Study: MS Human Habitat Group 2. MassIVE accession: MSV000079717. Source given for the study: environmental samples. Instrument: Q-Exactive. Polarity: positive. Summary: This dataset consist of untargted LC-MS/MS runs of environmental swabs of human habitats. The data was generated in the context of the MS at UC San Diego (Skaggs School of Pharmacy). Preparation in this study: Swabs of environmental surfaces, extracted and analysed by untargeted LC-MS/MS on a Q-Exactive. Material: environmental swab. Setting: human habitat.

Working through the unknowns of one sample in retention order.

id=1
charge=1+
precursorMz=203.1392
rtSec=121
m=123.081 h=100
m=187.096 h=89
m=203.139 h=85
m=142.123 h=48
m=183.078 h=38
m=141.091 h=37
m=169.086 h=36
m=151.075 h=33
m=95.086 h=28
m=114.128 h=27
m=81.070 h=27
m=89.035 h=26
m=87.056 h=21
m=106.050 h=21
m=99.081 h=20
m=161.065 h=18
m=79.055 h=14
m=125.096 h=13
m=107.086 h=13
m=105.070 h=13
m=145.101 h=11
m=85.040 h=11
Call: The ion is C9H19N2O3+. A better scan would help confirm this. Estimated probability 0.97.
Peak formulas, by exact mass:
- 79.055 C6H7+
- 81.070 C6H9+
- 85.040 C3H5N2O+
- 87.056 C3H7N2O+
- 89.035 C2H5N2O2+
- 95.086 C7H11+
- 99.081 C6H11O+
- 105.070 C8H9+ (loss of CH10N2O3)
- 106.050 C3H8NO3+ (loss of C6H11N)
- 107.086 C8H11+ (loss of CH8N2O3)
- 114.128 C7H16N+ (loss of C2H3NO3)
- 141.091 C8H13O2+ (loss of CH6N2O)
- 142.123 C8H16NO+ (loss of CH3NO2)
- 203.139 precursor

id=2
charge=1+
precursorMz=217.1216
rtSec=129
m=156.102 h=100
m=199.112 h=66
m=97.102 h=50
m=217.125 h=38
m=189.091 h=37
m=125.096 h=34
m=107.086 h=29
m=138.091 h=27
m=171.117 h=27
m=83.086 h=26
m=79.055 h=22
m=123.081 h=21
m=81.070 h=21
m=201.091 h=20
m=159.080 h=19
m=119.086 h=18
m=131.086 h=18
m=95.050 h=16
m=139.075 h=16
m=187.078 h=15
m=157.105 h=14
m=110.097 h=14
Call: The ion is C14H17O2+. Estimated probability 0.94.
Peak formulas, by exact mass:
- 79.055 C6H7+
- 81.070 C6H9+
- 83.086 C6H11+
- 95.050 C6H7O+
- 97.102 C7H13+
- 107.086 C8H11+
- 119.086 C9H11+ (loss of C5H6O2)
- 131.086 C10H11+ (loss of C4H6O2)
- 139.075 C8H11O2+ (loss of C6H6)
- 159.080 C11H11O+ (loss of C3H6O)
- 171.117 C13H15+ (loss of CH2O2)
- 189.091 C12H13O2+ (loss of C2H4)
- 199.112 C14H15O+ (loss of H2O)
- 201.091 C13H13O2+ (loss of CH4)
- 217.125 precursor

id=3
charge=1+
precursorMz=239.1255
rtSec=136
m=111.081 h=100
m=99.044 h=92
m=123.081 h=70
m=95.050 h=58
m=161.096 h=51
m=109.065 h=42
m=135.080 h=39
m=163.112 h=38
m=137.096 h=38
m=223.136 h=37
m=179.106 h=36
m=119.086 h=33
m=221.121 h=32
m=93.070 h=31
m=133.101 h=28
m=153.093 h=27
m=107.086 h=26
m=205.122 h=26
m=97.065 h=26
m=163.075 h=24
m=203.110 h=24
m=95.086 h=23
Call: Low-mass fragments fit 111.081 C7H11O+, 99.044 C5H7O2+, 97.065 C6H9O+, 95.086 C7H11+.

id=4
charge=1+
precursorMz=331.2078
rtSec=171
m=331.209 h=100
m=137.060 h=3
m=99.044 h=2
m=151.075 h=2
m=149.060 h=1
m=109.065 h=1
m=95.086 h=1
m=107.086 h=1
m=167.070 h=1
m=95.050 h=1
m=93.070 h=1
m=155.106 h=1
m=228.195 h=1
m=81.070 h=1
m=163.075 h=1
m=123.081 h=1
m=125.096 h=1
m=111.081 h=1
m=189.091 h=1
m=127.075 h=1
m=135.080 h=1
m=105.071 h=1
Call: Low-mass fragments fit 127.075 C7H11O2+, 111.081 C7H11O+, 109.065 C7H9O+, 107.086 C8H11+, 99.044 C5H7O2+, 95.086 C7H11+, 95.050 C6H7O+, 93.070 C7H9+, 81.070 C6H9+.

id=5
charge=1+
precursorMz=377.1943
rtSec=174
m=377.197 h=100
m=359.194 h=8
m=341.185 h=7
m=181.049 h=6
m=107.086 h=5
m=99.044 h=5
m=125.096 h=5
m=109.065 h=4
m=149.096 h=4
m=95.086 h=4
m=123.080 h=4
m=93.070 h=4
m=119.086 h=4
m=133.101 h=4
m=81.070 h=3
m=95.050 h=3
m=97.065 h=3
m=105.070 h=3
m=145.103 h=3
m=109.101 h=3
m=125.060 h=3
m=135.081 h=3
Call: Low-mass fragments fit 125.060 C7H9O2+, 119.086 C9H11+, 109.101 C8H13+, 109.065 C7H9O+, 107.086 C8H11+, 105.070 C8H9+, 99.044 C5H7O2+, 97.065 C6H9O+, 95.086 C7H11+, 95.050 C6H7O+, 93.070 C7H9+, 81.070 C6H9+.

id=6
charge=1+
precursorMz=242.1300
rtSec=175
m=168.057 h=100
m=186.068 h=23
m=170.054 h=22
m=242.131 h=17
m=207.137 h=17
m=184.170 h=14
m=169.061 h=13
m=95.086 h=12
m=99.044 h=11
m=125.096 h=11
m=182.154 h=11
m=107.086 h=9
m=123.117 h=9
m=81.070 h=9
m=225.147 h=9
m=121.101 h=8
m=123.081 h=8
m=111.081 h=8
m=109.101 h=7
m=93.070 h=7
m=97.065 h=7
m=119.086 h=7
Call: [M+H]+ of C13H20ClNO; best candidate, uncertain: threo-Dihydrobupropion, CC(NC(C)(C)C)C(O)c1cccc(Cl)c1. Estimated probability 0.58.
Peak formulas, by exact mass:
- 81.070 C6H9+
- 93.070 C7H9+
- 95.086 C7H11+
- 97.065 C6H9O+
- 107.086 C8H11+
- 109.101 C8H13+
- 111.081 C7H11O+
- 119.086 C9H11+
- 123.117 C9H15+
- 168.057 C9H11ClN+ (loss of C4H10O)
- 182.154 C11H20NO+ (loss of C2HCl)
- 186.068 C9H13ClNO+ (loss of C4H8)
- 242.131 precursor
Candidates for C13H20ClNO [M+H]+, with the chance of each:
- threo-Dihydrobupropion, CC(NC(C)(C)C)C(O)c1cccc(Cl)c1, p=0.58
- not listed, p=0.42

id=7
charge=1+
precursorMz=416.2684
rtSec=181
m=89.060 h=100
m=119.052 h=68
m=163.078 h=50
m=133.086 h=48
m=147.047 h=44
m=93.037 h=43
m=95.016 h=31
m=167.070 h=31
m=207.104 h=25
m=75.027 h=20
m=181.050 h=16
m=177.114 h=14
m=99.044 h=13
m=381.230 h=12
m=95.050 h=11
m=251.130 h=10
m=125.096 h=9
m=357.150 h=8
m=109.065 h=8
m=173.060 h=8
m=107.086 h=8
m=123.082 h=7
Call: Low-mass fragments fit 109.065 C7H9O+, 107.086 C8H11+, 99.044 C5H7O2+, 95.050 C6H7O+, 89.060 C4H9O2+. Possible markers: 89.060 (polyethylene glycol unit).

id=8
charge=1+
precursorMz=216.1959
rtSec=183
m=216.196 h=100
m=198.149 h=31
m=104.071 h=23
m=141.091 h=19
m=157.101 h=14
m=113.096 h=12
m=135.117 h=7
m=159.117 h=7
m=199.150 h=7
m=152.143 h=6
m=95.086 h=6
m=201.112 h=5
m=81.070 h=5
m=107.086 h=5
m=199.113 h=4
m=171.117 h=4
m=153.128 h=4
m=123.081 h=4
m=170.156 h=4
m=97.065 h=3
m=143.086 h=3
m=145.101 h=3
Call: Ion formula probably C12H26NO2+.

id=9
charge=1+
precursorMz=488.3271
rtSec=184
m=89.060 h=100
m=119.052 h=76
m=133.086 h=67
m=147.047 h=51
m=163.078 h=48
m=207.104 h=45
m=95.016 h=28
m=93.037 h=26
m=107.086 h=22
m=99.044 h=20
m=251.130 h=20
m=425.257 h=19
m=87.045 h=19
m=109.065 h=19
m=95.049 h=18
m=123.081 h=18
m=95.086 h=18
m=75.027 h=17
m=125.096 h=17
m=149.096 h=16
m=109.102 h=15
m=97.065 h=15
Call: Low-mass fragments fit 149.096 C10H13O+, 109.102 C8H13+, 109.065 C7H9O+, 107.086 C8H11+, 99.044 C5H7O2+, 97.065 C6H9O+, 95.086 C7H11+, 95.049 C6H7O+, 89.060 C4H9O2+, 87.045 C4H7O2+. Possible markers: 89.060 (polyethylene glycol unit).

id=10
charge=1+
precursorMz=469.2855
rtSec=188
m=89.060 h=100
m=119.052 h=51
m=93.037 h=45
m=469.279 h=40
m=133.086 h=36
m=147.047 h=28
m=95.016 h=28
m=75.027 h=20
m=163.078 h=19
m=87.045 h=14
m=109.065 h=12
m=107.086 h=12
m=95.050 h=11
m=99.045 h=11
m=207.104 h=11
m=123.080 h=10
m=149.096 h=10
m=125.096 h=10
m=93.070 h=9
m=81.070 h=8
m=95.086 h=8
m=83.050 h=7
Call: Low-mass fragments fit 109.065 C7H9O+, 107.086 C8H11+, 99.045 C5H7O2+, 95.086 C7H11+, 95.050 C6H7O+, 93.070 C7H9+, 89.060 C4H9O2+, 87.045 C4H7O2+, 83.050 C5H7O+, 81.070 C6H9+. Possible markers: 89.060 (polyethylene glycol unit).

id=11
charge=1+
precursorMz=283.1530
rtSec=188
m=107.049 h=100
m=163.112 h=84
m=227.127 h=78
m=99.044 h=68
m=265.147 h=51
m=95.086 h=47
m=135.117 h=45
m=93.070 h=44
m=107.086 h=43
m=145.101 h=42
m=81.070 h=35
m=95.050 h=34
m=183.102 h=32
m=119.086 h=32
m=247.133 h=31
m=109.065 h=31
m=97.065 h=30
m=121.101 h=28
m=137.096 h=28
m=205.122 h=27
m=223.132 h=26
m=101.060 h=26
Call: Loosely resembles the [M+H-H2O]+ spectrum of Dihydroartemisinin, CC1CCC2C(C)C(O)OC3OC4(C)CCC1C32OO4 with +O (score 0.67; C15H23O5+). Formula candidates: C15H23O5+ (score 0.57, explains 95%). Under C15H23O5+: fragment formulas: 247.133 C15H19O3+, 227.127 C12H19O4+, 205.122 C13H17O2+, 183.102 C10H15O3+, 163.112 C11H15O+, 145.101 C11H13+, 137.096 C9H13O+, 135.117 C10H15+, 119.086 C9H11+, 109.065 C7H9O+, 107.086 C8H11+, 107.049 C7H7O+, 101.060 C5H9O2+, 99.044 C5H7O2+, 97.065 C6H9O+, 95.086 C7H11+, 95.050 C6H7O+, 93.070 C7H9+, 81.070 C6H9+. Losses from the precursor: 2 H2O to 247.133, C2H4O2 to 223.132, C6H10O4 to 137.096.

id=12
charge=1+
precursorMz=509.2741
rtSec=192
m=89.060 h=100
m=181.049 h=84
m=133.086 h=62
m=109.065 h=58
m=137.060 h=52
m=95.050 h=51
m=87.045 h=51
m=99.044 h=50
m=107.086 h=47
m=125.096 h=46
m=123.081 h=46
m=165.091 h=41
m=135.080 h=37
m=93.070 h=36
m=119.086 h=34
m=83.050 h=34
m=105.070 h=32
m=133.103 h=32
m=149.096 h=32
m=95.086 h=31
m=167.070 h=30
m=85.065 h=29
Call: Formula candidates: C27H41O9+ (score 0.78, explains 91%). Under C27H41O9+: main product ions: 181.049 C9H9O4+, 167.070 C9H11O3+, 165.091 C10H13O2+, 149.096 C10H13O+, 137.060 C8H9O2+, 119.086 C9H11+, 109.065 C7H9O+, 107.086 C8H11+, 105.070 C8H9+, 99.044 C5H7O2+, 95.086 C7H11+, 95.050 C6H7O+, 93.070 C7H9+, 89.060 C4H9O2+, 85.065 C5H9O+, 83.050 C5H7O+.

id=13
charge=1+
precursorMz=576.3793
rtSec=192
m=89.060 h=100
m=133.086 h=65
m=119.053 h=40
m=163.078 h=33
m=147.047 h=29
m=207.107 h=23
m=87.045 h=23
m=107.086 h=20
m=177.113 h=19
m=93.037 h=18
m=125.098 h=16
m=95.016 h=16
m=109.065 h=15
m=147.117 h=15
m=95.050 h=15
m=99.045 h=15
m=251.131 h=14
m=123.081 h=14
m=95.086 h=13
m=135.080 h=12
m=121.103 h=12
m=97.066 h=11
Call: Low-mass fragments fit 147.117 C11H15+, 109.065 C7H9O+, 107.086 C8H11+, 95.086 C7H11+, 95.050 C6H7O+, 89.060 C4H9O2+, 87.045 C4H7O2+. Possible markers: 89.060 (polyethylene glycol unit).

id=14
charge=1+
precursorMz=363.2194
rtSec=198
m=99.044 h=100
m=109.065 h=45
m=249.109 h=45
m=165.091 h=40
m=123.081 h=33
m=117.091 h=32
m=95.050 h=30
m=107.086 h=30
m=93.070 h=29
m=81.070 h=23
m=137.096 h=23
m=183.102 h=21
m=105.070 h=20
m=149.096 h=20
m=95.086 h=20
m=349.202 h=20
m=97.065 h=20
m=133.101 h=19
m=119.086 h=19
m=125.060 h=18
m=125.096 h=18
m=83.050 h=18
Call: Low-mass fragments fit 119.086 C9H11+, 117.091 C6H13O2+, 109.065 C7H9O+, 107.086 C8H11+, 105.070 C8H9+, 99.044 C5H7O2+, 97.065 C6H9O+, 95.086 C7H11+, 95.050 C6H7O+, 93.070 C7H9+, 83.050 C5H7O+, 81.070 C6H9+.

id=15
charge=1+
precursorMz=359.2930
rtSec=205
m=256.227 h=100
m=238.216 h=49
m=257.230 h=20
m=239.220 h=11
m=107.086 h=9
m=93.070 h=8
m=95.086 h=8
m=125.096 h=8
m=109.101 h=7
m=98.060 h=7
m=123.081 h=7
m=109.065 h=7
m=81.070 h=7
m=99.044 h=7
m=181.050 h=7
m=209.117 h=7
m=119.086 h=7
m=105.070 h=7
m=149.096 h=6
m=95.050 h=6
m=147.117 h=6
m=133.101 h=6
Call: Low-mass fragments fit 147.117 C11H15+, 119.086 C9H11+, 109.101 C8H13+, 109.065 C7H9O+, 107.086 C8H11+, 105.070 C8H9+, 99.044 C5H7O2+, 98.060 C5H8NO+, 95.086 C7H11+, 95.050 C6H7O+, 93.070 C7H9+, 81.070 C6H9+.

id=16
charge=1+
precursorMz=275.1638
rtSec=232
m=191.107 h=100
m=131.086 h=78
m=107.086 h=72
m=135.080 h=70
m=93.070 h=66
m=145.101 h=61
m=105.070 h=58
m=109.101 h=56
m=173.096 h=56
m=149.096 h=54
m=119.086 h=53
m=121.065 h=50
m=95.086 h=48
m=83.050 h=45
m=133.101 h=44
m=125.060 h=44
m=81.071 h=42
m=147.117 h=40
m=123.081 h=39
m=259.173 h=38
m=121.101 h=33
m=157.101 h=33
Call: Formula candidates: C17H23O3+ (score 0.88, explains 96%). Under C17H23O3+: fragments: 191.107 C12H15O2+, 173.096 C12H13O+, 157.101 C12H13+, 149.096 C10H13O+, 147.117 C11H15+, 145.101 C11H13+, 131.086 C10H11+, 125.060 C7H9O2+, 121.065 C8H9O+, 119.086 C9H11+, 109.101 C8H13+, 107.086 C8H11+, 105.070 C8H9+, 95.086 C7H11+, 93.070 C7H9+, 83.050 C5H7O+, 81.071 C6H9+.

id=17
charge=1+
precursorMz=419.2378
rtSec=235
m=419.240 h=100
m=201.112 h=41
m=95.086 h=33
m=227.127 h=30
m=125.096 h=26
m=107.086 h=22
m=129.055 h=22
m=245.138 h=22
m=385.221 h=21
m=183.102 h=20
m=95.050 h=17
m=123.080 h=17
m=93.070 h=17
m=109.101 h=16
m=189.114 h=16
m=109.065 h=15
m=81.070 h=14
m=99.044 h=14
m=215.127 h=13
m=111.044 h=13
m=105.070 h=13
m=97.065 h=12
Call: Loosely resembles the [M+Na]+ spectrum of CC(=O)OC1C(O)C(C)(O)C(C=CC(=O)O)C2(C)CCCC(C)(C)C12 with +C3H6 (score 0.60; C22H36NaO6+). Formula candidates: C19H35N2O8+ (score 0.37, explains 95%). Low-mass fragments fit 129.055 C6H9O3+, 111.044 C6H7O2+, 109.101 C8H13+, 109.065 C7H9O+, 107.086 C8H11+, 105.070 C8H9+, 99.044 C5H7O2+, 97.065 C6H9O+, 95.086 C7H11+, 95.050 C6H7O+, 93.070 C7H9+, 81.070 C6H9+.

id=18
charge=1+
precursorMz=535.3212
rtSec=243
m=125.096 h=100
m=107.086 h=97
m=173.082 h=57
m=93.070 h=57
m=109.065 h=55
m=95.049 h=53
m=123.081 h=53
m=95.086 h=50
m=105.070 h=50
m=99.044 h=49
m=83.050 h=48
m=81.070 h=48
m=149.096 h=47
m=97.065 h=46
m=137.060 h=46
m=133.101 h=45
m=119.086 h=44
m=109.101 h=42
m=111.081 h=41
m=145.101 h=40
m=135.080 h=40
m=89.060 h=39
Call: Low-mass fragments fit 145.101 C11H13+, 119.086 C9H11+, 111.081 C7H11O+, 109.101 C8H13+, 109.065 C7H9O+, 107.086 C8H11+, 105.070 C8H9+, 99.044 C5H7O2+, 97.065 C6H9O+, 95.086 C7H11+, 95.049 C6H7O+, 93.070 C7H9+, 89.060 C4H9O2+, 83.050 C5H7O+, 81.070 C6H9+. Possible markers: 89.060 (polyethylene glycol unit).

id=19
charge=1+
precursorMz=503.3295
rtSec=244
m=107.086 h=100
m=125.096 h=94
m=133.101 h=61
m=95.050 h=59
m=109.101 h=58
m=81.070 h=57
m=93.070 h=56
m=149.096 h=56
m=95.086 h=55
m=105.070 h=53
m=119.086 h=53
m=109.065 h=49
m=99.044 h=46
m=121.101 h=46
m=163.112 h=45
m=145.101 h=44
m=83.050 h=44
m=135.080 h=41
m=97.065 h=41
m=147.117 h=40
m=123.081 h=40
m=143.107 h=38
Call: Formula candidates: C29H47N2O3S+ (score 0.32, explains 100%). Low-mass fragments fit 149.096 C10H13O+, 147.117 C11H15+, 145.101 C11H13+, 119.086 C9H11+, 109.101 C8H13+, 109.065 C7H9O+, 107.086 C8H11+, 105.070 C8H9+, 99.044 C5H7O2+, 97.065 C6H9O+, 95.086 C7H11+, 95.050 C6H7O+, 93.070 C7H9+, 83.050 C5H7O+, 81.070 C6H9+.

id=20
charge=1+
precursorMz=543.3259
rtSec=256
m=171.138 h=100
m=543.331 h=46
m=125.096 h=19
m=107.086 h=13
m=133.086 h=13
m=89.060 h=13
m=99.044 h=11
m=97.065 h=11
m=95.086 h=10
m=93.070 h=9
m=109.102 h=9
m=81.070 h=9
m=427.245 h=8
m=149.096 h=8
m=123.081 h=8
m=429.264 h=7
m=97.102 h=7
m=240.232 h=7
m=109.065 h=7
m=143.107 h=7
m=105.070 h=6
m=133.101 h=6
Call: Formula candidates: C27H47N2O9+ (score 0.16, explains 100%). Low-mass fragments fit 149.096 C10H13O+, 109.102 C8H13+, 109.065 C7H9O+, 107.086 C8H11+, 105.070 C8H9+, 99.044 C5H7O2+, 97.102 C7H13+, 97.065 C6H9O+, 95.086 C7H11+, 93.070 C7H9+, 89.060 C4H9O2+, 81.070 C6H9+.

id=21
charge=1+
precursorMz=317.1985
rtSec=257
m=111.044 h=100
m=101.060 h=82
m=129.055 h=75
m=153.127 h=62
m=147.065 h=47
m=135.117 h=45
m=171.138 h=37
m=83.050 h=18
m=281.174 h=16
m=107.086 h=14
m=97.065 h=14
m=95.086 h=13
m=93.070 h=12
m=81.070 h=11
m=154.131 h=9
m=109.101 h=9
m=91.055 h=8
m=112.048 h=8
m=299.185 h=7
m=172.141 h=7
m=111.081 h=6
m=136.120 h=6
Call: Low-mass fragments fit 135.117 C10H15+, 111.081 C7H11O+, 111.044 C6H7O2+, 109.101 C8H13+, 107.086 C8H11+, 101.060 C5H9O2+, 97.065 C6H9O+, 95.086 C7H11+, 93.070 C7H9+, 91.055 C7H7+, 83.050 C5H7O+, 81.070 C6H9+.

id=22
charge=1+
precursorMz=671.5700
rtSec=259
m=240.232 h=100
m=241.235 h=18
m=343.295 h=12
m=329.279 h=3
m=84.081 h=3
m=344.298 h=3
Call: Formula candidates: C42H75N2O4+ (score 0.17, explains 76%).
